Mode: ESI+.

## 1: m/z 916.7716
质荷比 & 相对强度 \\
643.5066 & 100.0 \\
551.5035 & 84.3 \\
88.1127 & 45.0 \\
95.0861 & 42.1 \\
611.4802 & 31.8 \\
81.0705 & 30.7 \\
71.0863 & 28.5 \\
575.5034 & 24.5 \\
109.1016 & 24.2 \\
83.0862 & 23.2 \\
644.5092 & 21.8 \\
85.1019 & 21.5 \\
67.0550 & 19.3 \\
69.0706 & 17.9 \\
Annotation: Tentative composition C60H102NO5+. This ion alone may not settle the call. Confidence 0.74. It comes off at 12.7 min.
Fragment ions: 643.5066 C44H67O3+ | 575.5034 C37H67O4+ | 551.5035 C35H67O4+ | 109.1016 C8H13+ | 95.0861 C7H11+ | 88.1127 C5H14N+ | 85.1019 C6H13+ | 83.0862 C6H11+ | 81.0705 C6H9+ | 71.0863 C5H11+ | 69.0706 C5H9+ | 67.0550 C5H7+

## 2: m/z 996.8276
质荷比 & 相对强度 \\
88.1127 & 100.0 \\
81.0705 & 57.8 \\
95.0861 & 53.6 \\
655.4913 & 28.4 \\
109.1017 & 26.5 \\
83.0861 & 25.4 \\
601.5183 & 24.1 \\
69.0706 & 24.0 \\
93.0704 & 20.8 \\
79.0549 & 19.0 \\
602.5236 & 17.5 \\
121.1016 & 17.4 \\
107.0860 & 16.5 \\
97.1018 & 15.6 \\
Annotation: By mass alone: 121.1016 C9H13+, 109.1017 C8H13+, 107.0860 C8H11+, 97.1018 C7H13+, 95.0861 C7H11+, 93.0704 C7H9+, 88.1127 C5H14N+, 83.0861 C6H11+, 81.0705 C6H9+, 79.0549 C6H7+, 69.0706 C5H9+. Formula: undetermined. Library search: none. It comes off at 12.8 min.

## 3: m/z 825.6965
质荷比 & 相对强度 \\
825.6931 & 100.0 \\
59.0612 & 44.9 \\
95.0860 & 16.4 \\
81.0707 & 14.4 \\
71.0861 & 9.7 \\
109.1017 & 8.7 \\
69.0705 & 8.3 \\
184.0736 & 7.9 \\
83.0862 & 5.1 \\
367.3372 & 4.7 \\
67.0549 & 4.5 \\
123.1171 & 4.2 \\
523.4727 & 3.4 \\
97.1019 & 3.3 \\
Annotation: Tentative composition C51H94NaO6+. A better scan would help confirm this. Confidence 0.68. It comes off at 12.8 min.
Fragment ions: 825.6931 precursor | 367.3372 C27H43+ | 123.1171 C9H15+ | 109.1017 C8H13+ | 97.1019 C7H13+ | 95.0860 C7H11+ | 83.0862 C6H11+ | 81.0707 C6H9+ | 71.0861 C5H11+ | 69.0705 C5H9+ | 67.0549 C5H7+

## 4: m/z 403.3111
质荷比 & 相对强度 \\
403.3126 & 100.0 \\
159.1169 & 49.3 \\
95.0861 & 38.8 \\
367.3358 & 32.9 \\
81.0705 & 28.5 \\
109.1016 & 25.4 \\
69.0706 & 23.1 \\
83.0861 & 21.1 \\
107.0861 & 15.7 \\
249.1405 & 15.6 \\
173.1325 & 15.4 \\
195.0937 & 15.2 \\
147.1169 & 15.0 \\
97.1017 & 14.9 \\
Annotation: Losses from the precursor: HCl to 367.3358. By mass alone: 173.1325 C13H17+, 159.1169 C12H15+, 147.1169 C11H15+, 109.1016 C8H13+, 107.0861 C8H11+, 97.1017 C7H13+, 95.0861 C7H11+, 83.0861 C6H11+, 81.0705 C6H9+, 69.0706 C5H9+. Formula: undetermined. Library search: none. It comes off at 12.8 min.

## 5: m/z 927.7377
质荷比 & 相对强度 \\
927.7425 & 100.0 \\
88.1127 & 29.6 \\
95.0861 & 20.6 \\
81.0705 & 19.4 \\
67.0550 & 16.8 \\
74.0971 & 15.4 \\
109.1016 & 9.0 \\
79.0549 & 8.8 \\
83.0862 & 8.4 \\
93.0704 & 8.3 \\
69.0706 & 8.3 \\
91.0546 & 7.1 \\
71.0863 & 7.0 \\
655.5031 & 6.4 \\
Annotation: Tentative composition C59H100NaO6+. Confidence 0.76. It comes off at 12.7 min.
Fragment ions: 927.7425 precursor | 109.1016 C8H13+ | 95.0861 C7H11+ | 93.0704 C7H9+ | 91.0546 C7H7+ | 83.0862 C6H11+ | 81.0705 C6H9+ | 79.0549 C6H7+ | 71.0863 C5H11+ | 69.0706 C5H9+ | 67.0550 C5H7+

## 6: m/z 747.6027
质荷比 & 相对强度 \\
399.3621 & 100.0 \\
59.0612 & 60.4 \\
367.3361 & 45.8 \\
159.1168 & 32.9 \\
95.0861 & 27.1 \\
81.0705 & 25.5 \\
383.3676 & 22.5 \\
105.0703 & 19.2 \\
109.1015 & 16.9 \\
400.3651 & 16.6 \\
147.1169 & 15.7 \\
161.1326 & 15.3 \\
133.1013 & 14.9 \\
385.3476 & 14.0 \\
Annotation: By mass alone: 161.1326 C12H17+, 159.1168 C12H15+, 147.1169 C11H15+, 133.1013 C10H13+, 109.1015 C8H13+, 105.0703 C8H9+, 95.0861 C7H11+, 81.0705 C6H9+, 59.0612 C2H7N2+. Formula candidates: C41H84N2O7P+ 0.15. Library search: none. It comes off at 12.7 min.

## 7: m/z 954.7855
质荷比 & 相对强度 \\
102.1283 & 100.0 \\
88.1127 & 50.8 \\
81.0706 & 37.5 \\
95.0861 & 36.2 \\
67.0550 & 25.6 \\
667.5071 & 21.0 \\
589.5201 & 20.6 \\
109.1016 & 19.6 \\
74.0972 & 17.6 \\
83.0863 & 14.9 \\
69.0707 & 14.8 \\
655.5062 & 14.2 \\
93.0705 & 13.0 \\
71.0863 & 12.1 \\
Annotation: By mass alone: 109.1016 C8H13+, 102.1283 C6H16N+, 95.0861 C7H11+, 93.0705 C7H9+, 88.1127 C5H14N+, 83.0863 C6H11+, 81.0706 C6H9+, 74.0972 C4H12N+, 71.0863 C5H11+, 69.0707 C5H9+, 67.0550 C5H7+. Formula: undetermined. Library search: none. It comes off at 12.6 min.

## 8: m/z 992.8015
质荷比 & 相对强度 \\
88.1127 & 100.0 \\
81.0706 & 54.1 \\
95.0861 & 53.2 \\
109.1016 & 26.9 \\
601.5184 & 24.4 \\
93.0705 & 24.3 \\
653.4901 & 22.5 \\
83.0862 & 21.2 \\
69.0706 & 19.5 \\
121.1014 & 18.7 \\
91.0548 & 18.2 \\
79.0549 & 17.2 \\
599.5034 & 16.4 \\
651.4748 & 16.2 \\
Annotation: Tentative composition C61H111KNO6+. This ion alone may not settle the call. Confidence 0.51. It comes off at 12.6 min.
Fragment ions: 653.4901 C40H70KO4+ | 651.4748 C40H68KO4+ | 601.5184 C39H69O4+ | 599.5034 C39H67O4+ | 121.1014 C9H13+ | 109.1016 C8H13+ | 95.0861 C7H11+ | 93.0705 C7H9+ | 91.0548 C7H7+ | 88.1127 C5H14N+ | 83.0862 C6H11+ | 81.0706 C6H9+ | 79.0549 C6H7+ | 69.0706 C5H9+

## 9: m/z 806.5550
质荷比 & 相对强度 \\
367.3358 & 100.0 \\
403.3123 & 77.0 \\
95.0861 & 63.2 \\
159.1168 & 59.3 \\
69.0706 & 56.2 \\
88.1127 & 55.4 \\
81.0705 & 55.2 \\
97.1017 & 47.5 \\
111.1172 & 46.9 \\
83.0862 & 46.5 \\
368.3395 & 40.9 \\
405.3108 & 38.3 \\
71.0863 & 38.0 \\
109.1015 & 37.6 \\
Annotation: By mass alone: 159.1168 C12H15+, 111.1172 C8H15+, 109.1015 C8H13+, 97.1017 C7H13+, 95.0861 C7H11+, 88.1127 C5H14N+, 83.0862 C6H11+, 81.0705 C6H9+, 71.0863 C5H11+, 69.0706 C5H9+. Formula: undetermined. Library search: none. It comes off at 12.8 min.

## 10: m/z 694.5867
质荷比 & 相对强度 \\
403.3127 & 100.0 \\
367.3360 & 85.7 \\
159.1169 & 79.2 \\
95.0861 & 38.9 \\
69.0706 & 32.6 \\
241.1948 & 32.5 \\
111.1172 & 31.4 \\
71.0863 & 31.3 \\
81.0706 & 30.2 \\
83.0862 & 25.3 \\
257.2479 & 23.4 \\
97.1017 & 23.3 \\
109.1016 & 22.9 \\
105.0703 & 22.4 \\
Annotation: Likely formula C43H77ClO3 ([M+NH4]+, ion C43H81ClNO3+). Class: Steroids and steroid derivatives. Confidence 0.80. It comes off at 12.8 min.
Fragment ions: 367.3360 C27H43+ | 257.2479 C16H33O2+ | 241.1948 C18H25+ | 159.1169 C12H15+ | 111.1172 C8H15+ | 109.1016 C8H13+ | 105.0703 C8H9+ | 97.1017 C7H13+ | 95.0861 C7H11+ | 83.0862 C6H11+ | 81.0706 C6H9+ | 71.0863 C5H11+ | 69.0706 C5H9+
Candidates for C43H77ClO3 [M+NH4]+, with the chance of each: 0.11 CCCCCCCCCCCCCCCC(=O)OC1CCC2(C)C3CCC4(C)C(C(C)CCCC(C)C)CCC4C3CC(Cl)C2(O)C1 (in silico) | 0.04 CCCCCCCCCCCCCCCC(=O)OC1CC2C3CCC(C(C)CCCC(C)C)C3(C)CCC2C2(C)CCC(Cl)CC12O (in silico) | 0.85 other

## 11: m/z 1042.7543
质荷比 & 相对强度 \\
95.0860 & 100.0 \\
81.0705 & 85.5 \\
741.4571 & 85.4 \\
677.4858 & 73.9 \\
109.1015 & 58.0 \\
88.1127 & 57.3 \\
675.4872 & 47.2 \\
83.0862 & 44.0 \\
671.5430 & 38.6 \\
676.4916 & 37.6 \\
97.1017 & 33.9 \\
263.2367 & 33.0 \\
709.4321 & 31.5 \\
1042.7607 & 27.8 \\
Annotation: By mass alone: 109.1015 C8H13+, 97.1017 C7H13+, 95.0860 C7H11+, 88.1127 C5H14N+, 83.0862 C6H11+, 81.0705 C6H9+. Formula: undetermined. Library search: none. It comes off at 12.7 min.

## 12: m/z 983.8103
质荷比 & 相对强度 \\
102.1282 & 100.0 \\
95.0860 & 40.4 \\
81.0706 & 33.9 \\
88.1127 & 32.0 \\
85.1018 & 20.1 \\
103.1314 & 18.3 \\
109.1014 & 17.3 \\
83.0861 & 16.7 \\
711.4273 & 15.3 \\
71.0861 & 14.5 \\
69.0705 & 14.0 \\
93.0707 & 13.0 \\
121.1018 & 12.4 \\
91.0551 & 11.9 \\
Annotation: By mass alone: 121.1018 C9H13+, 109.1014 C8H13+, 102.1282 C6H16N+, 95.0860 C7H11+, 93.0707 C7H9+, 91.0551 C7H7+, 88.1127 C5H14N+, 85.1018 C6H13+, 83.0861 C6H11+, 81.0706 C6H9+, 71.0861 C5H11+, 69.0705 C5H9+. Formula: undetermined. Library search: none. It comes off at 12.7 min.

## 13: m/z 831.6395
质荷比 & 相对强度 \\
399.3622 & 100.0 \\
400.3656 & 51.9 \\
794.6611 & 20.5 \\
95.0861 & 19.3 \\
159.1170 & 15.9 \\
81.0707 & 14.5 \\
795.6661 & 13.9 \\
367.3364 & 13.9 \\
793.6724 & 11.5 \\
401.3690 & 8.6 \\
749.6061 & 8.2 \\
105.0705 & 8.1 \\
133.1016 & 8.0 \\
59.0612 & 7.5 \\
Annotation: Losses from the precursor: HCl to 795.6661. By mass alone: 159.1170 C12H15+, 133.1016 C10H13+, 105.0705 C8H9+, 95.0861 C7H11+, 81.0707 C6H9+, 59.0612 C2H7N2+. Formula: undetermined. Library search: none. It comes off at 12.7 min.

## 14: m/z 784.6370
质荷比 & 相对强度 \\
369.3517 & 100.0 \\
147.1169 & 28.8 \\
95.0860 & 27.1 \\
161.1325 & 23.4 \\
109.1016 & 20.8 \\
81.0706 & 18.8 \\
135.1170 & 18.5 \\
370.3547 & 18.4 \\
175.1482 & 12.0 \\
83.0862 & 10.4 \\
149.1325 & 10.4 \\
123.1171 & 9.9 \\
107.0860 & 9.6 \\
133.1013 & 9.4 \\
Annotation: By mass alone: 161.1325 C12H17+, 149.1325 C11H17+, 147.1169 C11H15+, 135.1170 C10H15+, 133.1013 C10H13+, 123.1171 C9H15+, 109.1016 C8H13+, 107.0860 C8H11+, 95.0860 C7H11+, 83.0862 C6H11+, 81.0706 C6H9+. Formula: undetermined. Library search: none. It comes off at 12.9 min.

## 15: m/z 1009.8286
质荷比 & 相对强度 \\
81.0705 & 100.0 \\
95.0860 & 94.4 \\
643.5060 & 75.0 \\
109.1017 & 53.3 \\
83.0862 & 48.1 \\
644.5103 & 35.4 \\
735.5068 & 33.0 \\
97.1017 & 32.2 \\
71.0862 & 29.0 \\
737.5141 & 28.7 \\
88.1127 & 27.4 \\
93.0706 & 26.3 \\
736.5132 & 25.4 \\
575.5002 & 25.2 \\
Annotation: By mass alone: 109.1017 C8H13+, 97.1017 C7H13+, 95.0860 C7H11+, 93.0706 C7H9+, 88.1127 C5H14N+, 83.0862 C6H11+, 81.0705 C6H9+, 71.0862 C5H11+. Formula: undetermined. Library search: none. It comes off at 12.8 min.

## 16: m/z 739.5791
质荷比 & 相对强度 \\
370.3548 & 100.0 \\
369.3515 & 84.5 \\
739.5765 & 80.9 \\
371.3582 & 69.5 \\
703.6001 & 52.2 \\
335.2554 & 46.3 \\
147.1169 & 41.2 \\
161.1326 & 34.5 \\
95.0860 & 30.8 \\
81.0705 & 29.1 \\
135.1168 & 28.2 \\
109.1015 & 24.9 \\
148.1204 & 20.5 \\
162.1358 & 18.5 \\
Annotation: By mass alone: 161.1326 C12H17+, 147.1169 C11H15+, 135.1168 C10H15+, 109.1015 C8H13+, 95.0860 C7H11+, 81.0705 C6H9+. Formula: undetermined. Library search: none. It comes off at 12.8 min.

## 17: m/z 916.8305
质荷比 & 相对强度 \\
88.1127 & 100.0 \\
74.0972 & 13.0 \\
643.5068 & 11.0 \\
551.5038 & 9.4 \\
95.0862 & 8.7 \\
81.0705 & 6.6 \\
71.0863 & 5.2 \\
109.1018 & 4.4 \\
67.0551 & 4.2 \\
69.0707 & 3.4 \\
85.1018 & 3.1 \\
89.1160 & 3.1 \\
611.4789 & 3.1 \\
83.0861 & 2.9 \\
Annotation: By mass alone: 95.0862 C7H11+, 88.1127 C5H14N+, 81.0705 C6H9+, 74.0972 C4H12N+, 71.0863 C5H11+. Formula: undetermined. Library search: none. It comes off at 12.9 min.

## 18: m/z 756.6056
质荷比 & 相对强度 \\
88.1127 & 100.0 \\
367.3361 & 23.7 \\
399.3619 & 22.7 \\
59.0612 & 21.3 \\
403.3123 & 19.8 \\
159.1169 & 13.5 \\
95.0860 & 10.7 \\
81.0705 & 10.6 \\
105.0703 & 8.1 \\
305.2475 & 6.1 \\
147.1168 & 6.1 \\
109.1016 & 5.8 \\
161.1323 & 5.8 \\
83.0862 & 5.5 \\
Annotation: By mass alone: 161.1323 C12H17+, 159.1169 C12H15+, 147.1168 C11H15+, 109.1016 C8H13+, 105.0703 C8H9+, 95.0860 C7H11+, 88.1127 C5H14N+, 83.0862 C6H11+, 81.0705 C6H9+, 59.0612 C2H7N2+. Formula: undetermined. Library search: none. It comes off at 12.9 min.

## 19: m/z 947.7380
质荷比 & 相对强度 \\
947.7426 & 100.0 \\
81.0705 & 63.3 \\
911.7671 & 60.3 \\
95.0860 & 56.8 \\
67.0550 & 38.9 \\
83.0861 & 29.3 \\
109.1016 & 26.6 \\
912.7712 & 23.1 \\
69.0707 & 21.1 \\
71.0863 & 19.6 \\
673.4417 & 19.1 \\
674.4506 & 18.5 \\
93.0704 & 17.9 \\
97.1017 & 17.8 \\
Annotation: Tentative composition C59H104KO6+. It comes off at 12.8 min.
Fragment ions: 947.7426 precursor | 109.1016 C8H13+ | 97.1017 C7H13+ | 95.0860 C7H11+ | 93.0704 C7H9+ | 83.0861 C6H11+ | 81.0705 C6H9+ | 71.0863 C5H11+ | 69.0707 C5H9+ | 67.0550 C5H7+

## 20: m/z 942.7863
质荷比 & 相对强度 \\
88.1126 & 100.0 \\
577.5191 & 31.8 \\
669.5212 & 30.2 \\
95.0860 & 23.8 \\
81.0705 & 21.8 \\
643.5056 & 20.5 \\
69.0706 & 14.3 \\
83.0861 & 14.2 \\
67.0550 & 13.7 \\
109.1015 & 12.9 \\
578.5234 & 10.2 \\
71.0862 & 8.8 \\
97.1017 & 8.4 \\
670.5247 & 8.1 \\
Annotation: Tentative composition C57H109KNO6+. This ion alone may not settle the call. Confidence 0.77. It comes off at 12.7 min.
Fragment ions: 669.5212 C41H74KO4+ | 643.5056 C39H72KO4+ | 577.5191 C37H69O4+ | 109.1015 C8H13+ | 97.1017 C7H13+ | 95.0860 C7H11+ | 88.1126 C5H14N+ | 83.0861 C6H11+ | 81.0705 C6H9+ | 71.0862 C5H11+ | 69.0706 C5H9+ | 67.0550 C5H7+

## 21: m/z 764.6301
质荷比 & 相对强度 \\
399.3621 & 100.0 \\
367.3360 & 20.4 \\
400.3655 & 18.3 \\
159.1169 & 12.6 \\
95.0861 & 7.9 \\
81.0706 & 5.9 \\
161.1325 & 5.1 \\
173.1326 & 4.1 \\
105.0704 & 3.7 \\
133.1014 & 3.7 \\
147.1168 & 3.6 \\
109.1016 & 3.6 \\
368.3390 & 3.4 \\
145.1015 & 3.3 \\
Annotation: By mass alone: 161.1325 C12H17+, 159.1169 C12H15+, 95.0861 C7H11+, 81.0706 C6H9+. Formula: undetermined. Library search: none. It comes off at 12.6 min.

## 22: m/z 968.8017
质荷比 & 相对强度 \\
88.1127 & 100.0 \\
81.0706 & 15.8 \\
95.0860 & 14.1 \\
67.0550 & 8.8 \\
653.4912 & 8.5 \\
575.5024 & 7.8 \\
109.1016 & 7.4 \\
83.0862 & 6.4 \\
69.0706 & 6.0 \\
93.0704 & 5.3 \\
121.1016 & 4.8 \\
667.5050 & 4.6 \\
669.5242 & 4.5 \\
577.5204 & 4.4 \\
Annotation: By mass alone: 109.1016 C8H13+, 95.0860 C7H11+, 93.0704 C7H9+, 88.1127 C5H14N+, 83.0862 C6H11+, 81.0706 C6H9+, 69.0706 C5H9+, 67.0550 C5H7+. Formula: undetermined. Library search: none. It comes off at 12.8 min.

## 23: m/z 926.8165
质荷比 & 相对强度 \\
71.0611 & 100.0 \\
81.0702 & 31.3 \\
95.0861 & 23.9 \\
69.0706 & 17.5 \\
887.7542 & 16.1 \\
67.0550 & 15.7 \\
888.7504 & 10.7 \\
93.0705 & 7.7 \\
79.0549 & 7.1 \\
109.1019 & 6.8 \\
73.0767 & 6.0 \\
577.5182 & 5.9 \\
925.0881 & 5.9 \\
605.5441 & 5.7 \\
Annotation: Composition C59H108NO6+; not identified further. A better scan would help confirm this. It comes off at 12.8 min.

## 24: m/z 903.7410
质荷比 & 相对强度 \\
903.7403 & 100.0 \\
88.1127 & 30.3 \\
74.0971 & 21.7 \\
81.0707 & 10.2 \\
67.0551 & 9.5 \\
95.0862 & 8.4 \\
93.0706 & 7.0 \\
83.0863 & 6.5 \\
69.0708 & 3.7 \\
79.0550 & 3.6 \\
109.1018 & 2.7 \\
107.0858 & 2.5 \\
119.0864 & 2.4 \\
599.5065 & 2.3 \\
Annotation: Composition C57H100NaO6+; not identified further. It comes off at 12.8 min.

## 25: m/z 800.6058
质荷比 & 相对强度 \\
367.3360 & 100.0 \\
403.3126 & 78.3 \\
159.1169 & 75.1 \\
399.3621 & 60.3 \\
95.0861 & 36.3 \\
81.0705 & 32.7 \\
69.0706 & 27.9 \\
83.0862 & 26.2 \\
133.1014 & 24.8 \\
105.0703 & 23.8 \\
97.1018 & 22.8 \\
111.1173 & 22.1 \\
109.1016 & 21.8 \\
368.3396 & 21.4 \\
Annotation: By mass alone: 159.1169 C12H15+, 133.1014 C10H13+, 111.1173 C8H15+, 109.1016 C8H13+, 105.0703 C8H9+, 97.1018 C7H13+, 95.0861 C7H11+, 83.0862 C6H11+, 81.0705 C6H9+, 69.0706 C5H9+. Formula: undetermined. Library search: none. It comes off at 12.8 min.

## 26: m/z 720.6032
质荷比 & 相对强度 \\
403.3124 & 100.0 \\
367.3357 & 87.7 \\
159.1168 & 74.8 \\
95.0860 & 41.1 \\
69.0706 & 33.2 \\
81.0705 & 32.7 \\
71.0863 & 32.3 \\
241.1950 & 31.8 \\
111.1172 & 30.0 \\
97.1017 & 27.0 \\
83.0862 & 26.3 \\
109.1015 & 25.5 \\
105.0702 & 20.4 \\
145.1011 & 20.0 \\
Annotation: By mass alone: 159.1168 C12H15+, 145.1011 C11H13+, 111.1172 C8H15+, 109.1015 C8H13+, 105.0702 C8H9+, 97.1017 C7H13+, 95.0860 C7H11+, 83.0862 C6H11+, 81.0705 C6H9+, 71.0863 C5H11+, 69.0706 C5H9+. Formula candidates: C44H83NO4P+ 0.14. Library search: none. It comes off at 12.8 min.

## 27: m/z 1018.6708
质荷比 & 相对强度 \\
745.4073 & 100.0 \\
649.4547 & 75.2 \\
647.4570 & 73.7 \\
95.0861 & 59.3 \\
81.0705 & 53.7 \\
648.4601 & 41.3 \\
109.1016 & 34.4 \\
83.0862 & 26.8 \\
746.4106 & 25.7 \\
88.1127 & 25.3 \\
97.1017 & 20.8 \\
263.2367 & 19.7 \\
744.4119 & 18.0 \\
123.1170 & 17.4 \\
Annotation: By mass alone: 123.1170 C9H15+, 109.1016 C8H13+, 97.1017 C7H13+, 95.0861 C7H11+, 88.1127 C5H14N+, 83.0862 C6H11+, 81.0705 C6H9+. Formula: undetermined. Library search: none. It comes off at 12.7 min.

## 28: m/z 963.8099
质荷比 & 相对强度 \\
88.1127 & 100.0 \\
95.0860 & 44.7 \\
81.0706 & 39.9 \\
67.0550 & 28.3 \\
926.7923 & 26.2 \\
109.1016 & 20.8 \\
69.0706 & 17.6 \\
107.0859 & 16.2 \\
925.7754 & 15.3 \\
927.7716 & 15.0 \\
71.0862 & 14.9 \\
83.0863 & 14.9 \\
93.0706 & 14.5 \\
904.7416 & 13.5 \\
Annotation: Tentative composition C61H107N2O6+. This ion alone may not settle the call. Confidence 0.89. It comes off at 12.9 min.
Fragment ions: 927.7716 C61H101NO5+• | 926.7923 C61H102N2O4+• | 904.7416 C58H98NO6+ | 109.1016 C8H13+ | 107.0859 C8H11+ | 95.0860 C7H11+ | 93.0706 C7H9+ | 88.1127 C5H14N+ | 83.0863 C6H11+ | 81.0706 C6H9+ | 71.0862 C5H11+ | 69.0706 C5H9+ | 67.0550 C5H7+

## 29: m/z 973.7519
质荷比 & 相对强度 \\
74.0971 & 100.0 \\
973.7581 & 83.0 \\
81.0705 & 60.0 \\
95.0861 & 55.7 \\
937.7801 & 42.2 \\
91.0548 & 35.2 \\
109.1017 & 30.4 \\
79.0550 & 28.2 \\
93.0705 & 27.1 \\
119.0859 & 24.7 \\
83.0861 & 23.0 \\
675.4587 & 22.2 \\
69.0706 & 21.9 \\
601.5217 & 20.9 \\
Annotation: Losses from the precursor: HCl to 937.7801. By mass alone: 119.0859 C9H11+, 109.1017 C8H13+, 95.0861 C7H11+, 93.0705 C7H9+, 91.0548 C7H7+, 83.0861 C6H11+, 81.0705 C6H9+, 79.0550 C6H7+, 74.0971 C4H12N+, 69.0706 C5H9+. Formula: undetermined. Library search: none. It comes off at 12.8 min.

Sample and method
Species: Homo sapiens
Study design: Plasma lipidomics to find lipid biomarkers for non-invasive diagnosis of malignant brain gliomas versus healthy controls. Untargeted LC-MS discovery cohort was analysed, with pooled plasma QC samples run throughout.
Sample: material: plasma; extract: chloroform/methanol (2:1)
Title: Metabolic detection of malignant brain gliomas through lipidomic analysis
